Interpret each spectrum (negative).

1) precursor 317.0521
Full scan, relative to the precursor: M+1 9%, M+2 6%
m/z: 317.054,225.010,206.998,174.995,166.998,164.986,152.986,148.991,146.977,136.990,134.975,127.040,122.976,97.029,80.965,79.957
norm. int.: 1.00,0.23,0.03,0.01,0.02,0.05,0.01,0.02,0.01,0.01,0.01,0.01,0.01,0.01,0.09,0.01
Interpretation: Likely formula C9H18O10S ([M-H]-, ion C9H17O10S-). Eluted at 5.8 min. CE 30.

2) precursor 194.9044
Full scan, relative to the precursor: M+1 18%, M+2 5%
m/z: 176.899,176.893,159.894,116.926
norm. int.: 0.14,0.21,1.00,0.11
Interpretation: Reads as inorganic or metal-containing ion. Eluted at 5.8 min. CE 30.

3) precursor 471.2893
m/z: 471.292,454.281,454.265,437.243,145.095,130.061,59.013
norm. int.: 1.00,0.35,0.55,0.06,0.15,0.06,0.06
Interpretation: Losses from the precursor: NH3 to 454.265. Low-mass fragments fit 59.013 C2H3O2-. No confident formula. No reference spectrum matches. Eluted at 5.8 min. CE 30.

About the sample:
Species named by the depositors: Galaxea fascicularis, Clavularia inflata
Instrument: ABI Sciex 6600 TripleTOF
Preparation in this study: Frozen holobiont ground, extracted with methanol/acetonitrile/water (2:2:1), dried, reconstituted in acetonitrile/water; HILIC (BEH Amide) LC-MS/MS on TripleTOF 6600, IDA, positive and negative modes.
Method: HILIC, negative mode
Time: 72 h
Treatment: heat stress (33 °C)
Material: whole coral holobiont
Title: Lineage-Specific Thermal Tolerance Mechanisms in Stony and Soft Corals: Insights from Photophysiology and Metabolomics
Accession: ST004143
